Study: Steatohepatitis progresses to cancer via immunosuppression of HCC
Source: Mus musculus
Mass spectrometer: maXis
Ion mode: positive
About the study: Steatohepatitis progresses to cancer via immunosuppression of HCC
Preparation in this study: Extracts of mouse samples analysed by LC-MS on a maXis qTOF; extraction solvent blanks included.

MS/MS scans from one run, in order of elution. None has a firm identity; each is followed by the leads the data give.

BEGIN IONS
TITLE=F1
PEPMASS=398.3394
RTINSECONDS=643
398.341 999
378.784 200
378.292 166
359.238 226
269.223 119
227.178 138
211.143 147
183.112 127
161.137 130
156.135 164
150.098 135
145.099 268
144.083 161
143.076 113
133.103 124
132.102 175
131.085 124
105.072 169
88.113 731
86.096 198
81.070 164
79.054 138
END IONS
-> Ion formula C27H44NO+; adduct and structure open. A better scan would help confirm this.

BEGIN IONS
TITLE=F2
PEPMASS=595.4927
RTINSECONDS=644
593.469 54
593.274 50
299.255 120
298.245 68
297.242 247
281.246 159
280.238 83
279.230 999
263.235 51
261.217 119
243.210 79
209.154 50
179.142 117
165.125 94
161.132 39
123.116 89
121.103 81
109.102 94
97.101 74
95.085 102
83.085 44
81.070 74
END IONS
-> Likely formula C36H66O6 ([M+H]+, ion C36H67O6+).
Annotated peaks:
  299.255 C18H35O3+
  297.242 C18H33O3+
  281.246 C18H33O2+
  279.230 C18H31O2+
  263.235 C18H31O+
  243.210 C18H27+
  209.154 C13H21O2+
  179.142 C12H19O+
  165.125 C11H17O+
  123.116 C9H15+
  109.102 C8H13+
  97.101 C7H13+
  95.085 C7H11+
  83.085 C6H11+
  81.070 C6H9+
Ranked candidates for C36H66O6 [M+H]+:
  7% CCCCCCC(O)CC1OC1CCCCCCCC(=O)OC(CC=CCCCCCCCC(=O)O)CCCCCC
  93% not listed

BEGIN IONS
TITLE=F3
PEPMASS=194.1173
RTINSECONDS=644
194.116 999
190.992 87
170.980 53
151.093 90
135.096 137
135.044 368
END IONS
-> Tentative composition C11H16NO2+.
Annotated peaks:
  194.116 C11H16NO2+ precursor
  135.044 C8H7O2+ (loss of C3H9N)

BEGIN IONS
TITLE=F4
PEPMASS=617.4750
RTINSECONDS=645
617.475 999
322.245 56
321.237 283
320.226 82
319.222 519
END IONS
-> Likely formula C36H66O6 ([M+Na]+, ion C36H66NaO6+).
Annotated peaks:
  617.475 C36H66NaO6+ precursor
  321.237 C18H34NaO3+

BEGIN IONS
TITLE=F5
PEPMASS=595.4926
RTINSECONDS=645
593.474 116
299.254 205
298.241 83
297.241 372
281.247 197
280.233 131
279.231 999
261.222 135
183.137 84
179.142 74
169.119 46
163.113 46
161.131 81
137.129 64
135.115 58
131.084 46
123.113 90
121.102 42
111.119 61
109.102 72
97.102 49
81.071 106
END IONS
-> Likely formula C36H66O6 ([M+H]+, ion C36H67O6+).
Annotated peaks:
  299.254 C18H35O3+
  297.241 C18H33O3+
  281.247 C18H33O2+
  279.231 C18H31O2+
  261.222 C18H29O+
  183.137 C11H19O2+
  179.142 C12H19O+
  161.131 C12H17+
  135.115 C10H15+
  131.084 C10H11+
  121.102 C9H13+
  97.102 C7H13+
  81.071 C6H9+
Ranked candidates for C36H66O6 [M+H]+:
  7% CCCCCCC(O)CC1OC1CCCCCCCC(=O)OC(CC=CCCCCCCCC(=O)O)CCCCCC
  93% not listed

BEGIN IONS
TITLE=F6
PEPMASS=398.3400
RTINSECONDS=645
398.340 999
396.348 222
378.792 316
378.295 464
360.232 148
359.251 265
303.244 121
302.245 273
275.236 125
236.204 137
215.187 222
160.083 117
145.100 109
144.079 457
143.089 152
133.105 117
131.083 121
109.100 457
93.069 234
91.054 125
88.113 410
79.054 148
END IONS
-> Ion formula C27H44NO+; adduct and structure open. A better scan would help confirm this.

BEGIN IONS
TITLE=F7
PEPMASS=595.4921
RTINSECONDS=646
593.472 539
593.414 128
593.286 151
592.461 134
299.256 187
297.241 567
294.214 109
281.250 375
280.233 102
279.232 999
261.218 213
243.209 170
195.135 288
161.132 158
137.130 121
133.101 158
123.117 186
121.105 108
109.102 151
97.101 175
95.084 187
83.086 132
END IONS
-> Likely formula C36H66O6 ([M+H]+, ion C36H67O6+).
Annotated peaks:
  299.256 C18H35O3+
  297.241 C18H33O3+
  279.232 C18H31O2+
  261.218 C18H29O+
  243.209 C18H27+
  161.132 C12H17+
  133.101 C10H13+
  123.117 C9H15+
  109.102 C8H13+
  97.101 C7H13+
  95.084 C7H11+
  83.086 C6H11+
Ranked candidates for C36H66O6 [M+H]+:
  7% CCCCCCC(O)CC1OC1CCCCCCCC(=O)OC(CC=CCCCCCCCC(=O)O)CCCCCC
  93% not listed

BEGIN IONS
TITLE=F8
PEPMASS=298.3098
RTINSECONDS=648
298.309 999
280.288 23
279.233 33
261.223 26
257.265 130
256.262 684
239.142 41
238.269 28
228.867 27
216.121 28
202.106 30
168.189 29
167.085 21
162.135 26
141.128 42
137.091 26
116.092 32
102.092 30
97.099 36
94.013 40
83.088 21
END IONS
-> Likely formula C19H39NO ([M+H]+, ion C19H40NO+). Likely class: Fatty Acyls. A better scan would help confirm this.
Annotated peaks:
  298.309 C19H40NO+ precursor
  256.262 C16H34NO+ (loss of C3H6)
  141.128 C9H17O+
  102.092 C5H12NO+
  97.099 C7H13+
Ranked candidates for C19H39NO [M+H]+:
  30% Palmitoylisopropylamide, CCCCCCCCCCCCCCCC(=O)NC(C)C
  3% Hexadecanoic acid propylamide, CCCCCCCCCCCCCCCC(=O)NCCC
  67% not listed

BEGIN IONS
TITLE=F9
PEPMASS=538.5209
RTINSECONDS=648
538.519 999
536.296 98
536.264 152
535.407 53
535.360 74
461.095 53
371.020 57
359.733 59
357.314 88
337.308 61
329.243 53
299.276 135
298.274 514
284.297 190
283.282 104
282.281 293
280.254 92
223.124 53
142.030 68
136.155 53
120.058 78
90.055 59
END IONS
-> Small ions: 90.055 C3H8NO2+.

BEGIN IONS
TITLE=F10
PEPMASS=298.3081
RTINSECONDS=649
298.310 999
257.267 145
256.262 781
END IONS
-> Likely formula C19H39NO ([M+H]+, ion C19H40NO+). Likely class: Fatty Acyls. A better scan would help confirm this.
Annotated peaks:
  298.310 C19H40NO+ precursor
  256.262 C16H34NO+ (loss of C3H6)
Ranked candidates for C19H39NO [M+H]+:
  30% Palmitoylisopropylamide, CCCCCCCCCCCCCCCC(=O)NC(C)C
  3% Hexadecanoic acid propylamide, CCCCCCCCCCCCCCCC(=O)NCCC
  67% not listed

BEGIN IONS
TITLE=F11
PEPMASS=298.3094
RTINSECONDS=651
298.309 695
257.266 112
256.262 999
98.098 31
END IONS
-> Likely formula C19H39NO ([M+H]+, ion C19H40NO+).
Annotated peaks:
  298.309 C19H40NO+ precursor
  256.262 C16H34NO+ (loss of C3H6)

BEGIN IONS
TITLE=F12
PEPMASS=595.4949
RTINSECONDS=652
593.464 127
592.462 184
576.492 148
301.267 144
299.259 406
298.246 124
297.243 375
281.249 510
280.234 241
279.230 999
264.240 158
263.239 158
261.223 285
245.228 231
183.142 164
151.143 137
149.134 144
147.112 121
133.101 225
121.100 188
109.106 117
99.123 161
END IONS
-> Tentative composition C36H67O6+.
Annotated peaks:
  299.259 C18H35O3+
  297.243 C18H33O3+
  281.249 C18H33O2+
  279.230 C18H31O2+
  245.228 C18H29+
  133.101 C10H13+
  121.100 C9H13+

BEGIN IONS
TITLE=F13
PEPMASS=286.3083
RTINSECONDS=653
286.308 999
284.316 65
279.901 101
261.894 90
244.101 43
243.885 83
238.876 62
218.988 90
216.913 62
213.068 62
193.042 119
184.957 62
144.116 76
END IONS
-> Tentative composition C18H40NO+. A better scan would help confirm this.

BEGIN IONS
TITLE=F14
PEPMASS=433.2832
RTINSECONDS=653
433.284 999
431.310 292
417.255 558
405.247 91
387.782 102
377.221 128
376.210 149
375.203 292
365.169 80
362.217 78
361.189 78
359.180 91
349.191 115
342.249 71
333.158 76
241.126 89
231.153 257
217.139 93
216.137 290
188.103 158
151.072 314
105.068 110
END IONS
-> Ion formula C28H37N2O2+; adduct and structure open. A better scan would help confirm this.

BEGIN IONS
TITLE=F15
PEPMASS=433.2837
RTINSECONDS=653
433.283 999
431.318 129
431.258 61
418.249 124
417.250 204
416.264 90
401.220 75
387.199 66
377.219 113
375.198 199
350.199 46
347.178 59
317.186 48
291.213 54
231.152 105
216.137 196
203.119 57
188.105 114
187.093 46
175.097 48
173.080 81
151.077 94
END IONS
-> Ion formula C28H37N2O2+; adduct and structure open. A better scan would help confirm this.

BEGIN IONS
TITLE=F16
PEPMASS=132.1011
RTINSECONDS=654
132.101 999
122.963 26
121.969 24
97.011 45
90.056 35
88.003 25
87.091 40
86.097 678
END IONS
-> [M+H]+ of C6H13NO2; a weak lead is Leucine, CC(C)CC(N)C(=O)O or something close to it. Likely class: Carboxylic acids and derivatives. A better scan would help confirm this.
Annotated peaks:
  132.101 C6H14NO2+ precursor
  86.097 C5H12N+ (loss of CH2O2)
Ranked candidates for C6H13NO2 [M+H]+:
  59% Leucine, CC(C)CC(N)C(=O)O
  5% Isoleucine, CCC(C)C(N)C(=O)O
  36% not listed

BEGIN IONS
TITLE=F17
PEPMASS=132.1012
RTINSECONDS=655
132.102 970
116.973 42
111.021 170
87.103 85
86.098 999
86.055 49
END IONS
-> [M+H]+ of C6H13NO2; a weak lead is Leucine, CC(C)CC(N)C(=O)O or something close to it. Likely class: Carboxylic acids and derivatives.
Annotated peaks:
  132.102 C6H14NO2+ precursor
  86.098 C5H12N+ (loss of CH2O2)
Ranked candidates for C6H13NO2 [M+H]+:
  64% Leucine, CC(C)CC(N)C(=O)O
  6% Isoleucine, CCC(C)C(N)C(=O)O
  30% not listed

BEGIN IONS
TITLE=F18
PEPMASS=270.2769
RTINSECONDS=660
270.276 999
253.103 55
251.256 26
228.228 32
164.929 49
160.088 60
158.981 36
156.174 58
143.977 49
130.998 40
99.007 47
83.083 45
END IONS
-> Tentative composition C17H36NO+. A better scan would help confirm this.

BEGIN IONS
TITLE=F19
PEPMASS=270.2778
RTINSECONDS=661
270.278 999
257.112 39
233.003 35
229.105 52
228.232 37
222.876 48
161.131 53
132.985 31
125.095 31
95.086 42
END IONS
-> Tentative composition C17H36NO+. A better scan would help confirm this.

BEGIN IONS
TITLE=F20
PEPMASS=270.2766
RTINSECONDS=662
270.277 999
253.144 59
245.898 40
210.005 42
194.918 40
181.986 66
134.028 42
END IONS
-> Tentative composition C17H36NO+. A better scan would help confirm this.

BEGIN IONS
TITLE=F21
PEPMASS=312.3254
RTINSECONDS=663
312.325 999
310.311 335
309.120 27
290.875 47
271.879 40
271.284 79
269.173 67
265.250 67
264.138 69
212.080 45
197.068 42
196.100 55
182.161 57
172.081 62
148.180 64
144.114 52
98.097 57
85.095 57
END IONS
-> Tentative composition C20H42NO+. A better scan would help confirm this.

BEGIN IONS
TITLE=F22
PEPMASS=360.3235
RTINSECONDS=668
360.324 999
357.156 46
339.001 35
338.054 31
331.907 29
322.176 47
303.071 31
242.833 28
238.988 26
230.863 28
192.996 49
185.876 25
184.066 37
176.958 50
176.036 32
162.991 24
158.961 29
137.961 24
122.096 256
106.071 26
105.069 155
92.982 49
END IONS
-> Likely formula C24H41NO ([M+H]+, ion C24H42NO+).
